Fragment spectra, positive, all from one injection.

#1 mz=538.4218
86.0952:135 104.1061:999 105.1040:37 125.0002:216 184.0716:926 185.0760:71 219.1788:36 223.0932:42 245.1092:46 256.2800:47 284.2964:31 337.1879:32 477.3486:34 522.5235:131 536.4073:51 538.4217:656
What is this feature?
Fragment formulas: 125.0002 C2H6O4P+, 104.1061 C5H14NO+, 86.0952 C5H12N+. Tentatively the lipid LPC O-20:0 (C28H60NO6P, [M+H]+). Confidence 0.65. Retention time: 502 s.

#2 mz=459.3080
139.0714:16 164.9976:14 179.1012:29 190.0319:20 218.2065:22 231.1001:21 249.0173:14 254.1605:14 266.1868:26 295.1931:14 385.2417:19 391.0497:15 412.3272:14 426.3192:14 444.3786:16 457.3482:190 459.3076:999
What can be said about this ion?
The ion is C26H44NaO5+. Another ion of the same compound would help confirm this. Retention time: 512 s.

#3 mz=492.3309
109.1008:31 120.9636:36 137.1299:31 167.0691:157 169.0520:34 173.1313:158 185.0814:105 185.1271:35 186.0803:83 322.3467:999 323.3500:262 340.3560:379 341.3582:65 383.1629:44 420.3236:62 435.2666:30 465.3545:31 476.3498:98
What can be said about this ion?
Ion formula probably C28H46NO6+. A better scan would help confirm this. Retention time: 502 s.

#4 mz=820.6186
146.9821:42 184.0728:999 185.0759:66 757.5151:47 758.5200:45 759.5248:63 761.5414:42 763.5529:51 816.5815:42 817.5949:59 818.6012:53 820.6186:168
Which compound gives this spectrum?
Tentatively the lipid PC O-40:6 (C48H86NO7P, [M+H]+). A better scan would help confirm this. Confidence 0.66. Retention time: 513 s.

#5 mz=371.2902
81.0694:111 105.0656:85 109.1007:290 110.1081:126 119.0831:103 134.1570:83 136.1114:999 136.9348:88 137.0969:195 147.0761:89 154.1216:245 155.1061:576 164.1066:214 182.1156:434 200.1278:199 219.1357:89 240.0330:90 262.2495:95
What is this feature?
Main product ions: 182.1156 C10H16NO2+, 155.1061 C9H15O2+, 136.1114 C9H14N+. Ion formula probably C20H39N2O4+. Confidence 0.89. Retention time: 471 s.

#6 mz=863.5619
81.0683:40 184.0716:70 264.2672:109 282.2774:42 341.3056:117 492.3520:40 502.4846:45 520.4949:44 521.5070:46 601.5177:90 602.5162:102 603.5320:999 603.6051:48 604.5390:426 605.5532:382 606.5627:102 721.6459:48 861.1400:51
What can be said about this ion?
Fragments: 603.6051 C41H79O2+, 603.5320 C39H71O4+, 601.5177 C39H69O4+, 521.5070 C38H65+, 341.3056 C21H41O3+. Probably PI 36:2, C45H83O13P, as [M+H]+. Confidence 0.75. Retention time: 471 s.

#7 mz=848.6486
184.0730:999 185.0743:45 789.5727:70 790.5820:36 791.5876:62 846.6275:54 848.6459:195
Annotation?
Tentatively the lipid PC O-42:6 (C50H90NO7P, [M+H]+). A better scan would help confirm this. Confidence 0.69. Retention time: 514 s.

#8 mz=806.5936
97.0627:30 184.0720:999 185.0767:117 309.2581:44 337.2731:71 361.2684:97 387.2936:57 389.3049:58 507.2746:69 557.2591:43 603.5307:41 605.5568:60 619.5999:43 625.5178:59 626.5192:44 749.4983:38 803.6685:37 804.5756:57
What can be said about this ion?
Ion formula probably C43H85NO10P+. A better scan would help confirm this. Confidence 0.72. Retention time: 482 s.

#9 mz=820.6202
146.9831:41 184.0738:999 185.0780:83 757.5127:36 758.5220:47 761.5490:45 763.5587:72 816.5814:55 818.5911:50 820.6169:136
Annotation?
Likely formula C48H86NO7P ([M+H]+, ion C48H87NO7P+). A better scan would help confirm this. Confidence 0.84. Retention time: 490 s.

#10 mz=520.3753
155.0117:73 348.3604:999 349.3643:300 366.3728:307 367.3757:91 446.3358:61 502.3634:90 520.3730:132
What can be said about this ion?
Fragments: 366.3728 C24H48NO+, 348.3604 C24H46N+. Probably LPE O-22:2, C27H54NO6P, as [M+H]+. Confidence 0.89. Retention time: 508 s.

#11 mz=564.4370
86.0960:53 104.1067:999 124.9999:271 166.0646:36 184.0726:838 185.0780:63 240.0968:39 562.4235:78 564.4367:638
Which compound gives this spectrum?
Tentatively the lipid LPC O-22:1 (C30H62NO6P, [M+H]+). Confidence 0.94. Retention time: 509 s.

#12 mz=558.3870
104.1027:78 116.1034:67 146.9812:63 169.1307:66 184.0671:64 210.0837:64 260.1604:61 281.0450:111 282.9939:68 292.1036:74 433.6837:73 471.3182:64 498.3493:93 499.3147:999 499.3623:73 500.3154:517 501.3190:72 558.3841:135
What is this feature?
Neutral losses: C3H9N to 499.3147. Fragments: 499.3147 C25H49NaO6P+, 146.9812 C2H5NaO4P+. Ion formula probably C28H58NNaO6P+. Confidence 0.59. Retention time: 464 s.

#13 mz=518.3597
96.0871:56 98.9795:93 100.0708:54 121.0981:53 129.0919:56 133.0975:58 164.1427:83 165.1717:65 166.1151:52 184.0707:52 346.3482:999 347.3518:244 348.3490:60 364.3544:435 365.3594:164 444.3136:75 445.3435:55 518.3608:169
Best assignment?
Tentatively the lipid LPE O-22:3 (C27H52NO6P, [M+H]+). A better scan would help confirm this. Confidence 0.69. Retention time: 476 s.

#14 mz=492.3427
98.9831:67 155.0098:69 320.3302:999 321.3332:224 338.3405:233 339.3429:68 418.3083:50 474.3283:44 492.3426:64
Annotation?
Fragments: 338.3405 C22H44NO+, 320.3302 C22H42N+, 155.0098 C3H8O5P+. Probably LPE O-20:2, C25H50NO6P, as [M+H]+. Confidence 0.88. Retention time: 465 s.

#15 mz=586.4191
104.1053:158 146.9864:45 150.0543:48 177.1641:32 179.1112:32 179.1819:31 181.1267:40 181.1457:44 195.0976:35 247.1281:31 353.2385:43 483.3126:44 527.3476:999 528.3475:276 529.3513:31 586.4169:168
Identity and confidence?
Neutral losses: C3H9N to 527.3476. Assigned ions: 527.3476 C27H53NaO6P+, 150.0543 C8H8NO2+, 104.1053 C5H14NO+. Probably LPC O-22:1, C30H62NO6P, as [M+Na]+. Confidence 0.75. Retention time: 510 s.

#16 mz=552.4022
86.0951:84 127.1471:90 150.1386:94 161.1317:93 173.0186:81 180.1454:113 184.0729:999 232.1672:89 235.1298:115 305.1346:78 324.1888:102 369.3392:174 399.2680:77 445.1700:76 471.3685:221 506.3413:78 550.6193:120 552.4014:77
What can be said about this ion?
Assigned ions: 235.1298 C14H19O3+, 161.1317 C12H17+. Tentatively the lipid PC O-20:0 (C28H58NO7P, [M+H]+). Confidence 0.58. Retention time: 491 s.

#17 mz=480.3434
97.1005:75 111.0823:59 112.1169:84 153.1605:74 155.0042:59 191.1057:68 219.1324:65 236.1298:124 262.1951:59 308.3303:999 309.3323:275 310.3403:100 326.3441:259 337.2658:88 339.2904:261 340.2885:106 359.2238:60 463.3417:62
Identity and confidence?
Peaks explained: 339.2904 C21H39O3+, 308.3303 C21H42N+, 97.1005 C7H13+. Ion formula probably C24H51NO6P+. Confidence 0.57. Retention time: 480 s.

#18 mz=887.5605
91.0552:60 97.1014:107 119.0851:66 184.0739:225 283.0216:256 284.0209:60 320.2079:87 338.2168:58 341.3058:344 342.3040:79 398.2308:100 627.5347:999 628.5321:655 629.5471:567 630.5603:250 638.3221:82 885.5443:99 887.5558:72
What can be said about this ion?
Assigned ions: 629.5471 C41H73O4+, 627.5347 C41H71O4+, 341.3058 C21H41O3+, 119.0851 C9H11+, 97.1014 C7H13+, 91.0552 C7H7+. Tentatively the lipid PI 38:4 (C47H83O13P, [M+H]+). Confidence 0.51. Retention time: 494 s.

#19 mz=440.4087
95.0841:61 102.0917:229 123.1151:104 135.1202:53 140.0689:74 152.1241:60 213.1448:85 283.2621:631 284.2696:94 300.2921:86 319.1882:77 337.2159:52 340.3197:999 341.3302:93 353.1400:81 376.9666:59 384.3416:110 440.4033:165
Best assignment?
Likely formula C27H53NO3 ([M+H]+, ion C27H54NO3+). Confidence 0.83. Retention time: 483 s.
Candidates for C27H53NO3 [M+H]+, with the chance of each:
CCCCCCCCCCCCCCCC(=O)OCCN1C(C)(C)CC(O)CC1(C)C (in silico) 0.22
something else 0.78

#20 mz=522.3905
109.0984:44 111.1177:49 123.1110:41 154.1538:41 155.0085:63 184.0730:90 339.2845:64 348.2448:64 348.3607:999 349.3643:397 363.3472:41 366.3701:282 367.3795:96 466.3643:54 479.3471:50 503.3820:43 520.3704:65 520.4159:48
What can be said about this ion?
Peaks explained: 366.3701 C24H48NO+, 348.3607 C24H46N+. Tentatively the lipid LPE O-22:1 (C27H56NO6P, [M+H]+). Confidence 0.58. Retention time: 507 s.

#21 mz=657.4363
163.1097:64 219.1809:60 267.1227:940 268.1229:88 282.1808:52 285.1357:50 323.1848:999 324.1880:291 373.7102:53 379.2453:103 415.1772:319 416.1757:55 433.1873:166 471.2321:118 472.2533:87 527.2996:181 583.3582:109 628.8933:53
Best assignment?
Assigned ions: 323.1848 C18H27O5+, 267.1227 C14H19O5+. [M+H]+ of C39H60O8; best candidate, uncertain: CC(C)(C)c1cc(CCC(=O)OCC(CO)(CO)COC(=O)CCc2cc(C(C)(C)C)c(O)c(C(C)(C)C)c2)cc(C(C)(C)C)c1O. Confidence 0.61. Retention time: 512 s.
Candidates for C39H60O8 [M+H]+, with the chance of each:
CC(C)(C)c1cc(CCC(=O)OCC(CO)(CO)COC(=O)CCc2cc(C(C)(C)C)c(O)c(C(C)(C)C)c2)cc(C(C)(C)C)c1O 0.61
CC(C)(C)c1cc(CCC(=O)OCC(C)(COC(=O)CCc2cc(C(C)(C)C)c(O)c(C(C)(C)C)c2)C(O)O)cc(C(C)(C)C)c1O 0.07
something else 0.32

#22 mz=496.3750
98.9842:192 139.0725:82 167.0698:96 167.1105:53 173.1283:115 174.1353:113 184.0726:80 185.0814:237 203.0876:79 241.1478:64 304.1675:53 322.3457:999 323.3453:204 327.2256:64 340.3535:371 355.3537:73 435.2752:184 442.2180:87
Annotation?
The ion is C25H55NO6P+. A better scan would help confirm this. Confidence 0.97. Retention time: 501 s.

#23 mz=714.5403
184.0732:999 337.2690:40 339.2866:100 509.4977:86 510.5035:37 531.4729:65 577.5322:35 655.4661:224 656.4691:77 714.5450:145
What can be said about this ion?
Neutral losses: C3H9N to 655.4661. Ion formula probably C40H77NO7P+. A better scan would help confirm this. Confidence 0.65. Retention time: 514 s.

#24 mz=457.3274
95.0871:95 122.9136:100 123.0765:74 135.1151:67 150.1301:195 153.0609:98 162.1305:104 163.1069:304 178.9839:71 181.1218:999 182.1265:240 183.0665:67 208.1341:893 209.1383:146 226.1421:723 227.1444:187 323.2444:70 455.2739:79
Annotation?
Ion formula probably C27H46NaO4+. Another ion of the same compound would help confirm this. Much of the strong signal is not assigned to this ion. Retention time: 469 s.

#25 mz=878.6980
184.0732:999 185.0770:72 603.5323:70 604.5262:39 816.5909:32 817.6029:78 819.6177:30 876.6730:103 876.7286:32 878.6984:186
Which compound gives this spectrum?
Likely formula C52H96NO7P ([M+H]+, ion C52H97NO7P+). Confidence 0.82. Retention time: 501 s.

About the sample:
Source: Homo sapiens
MS platform: maXis
Study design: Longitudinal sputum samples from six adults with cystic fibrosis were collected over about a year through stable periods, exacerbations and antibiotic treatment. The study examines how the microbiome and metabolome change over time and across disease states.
Run details: material: sputum; extract: ethyl acetate and methanol; clinical group: cystic fibrosis; method: Bruker maXis Impact II, C18 reversed-phase LC-MS/MS
Study: Longitudinal CF Sputum Samples
Accession: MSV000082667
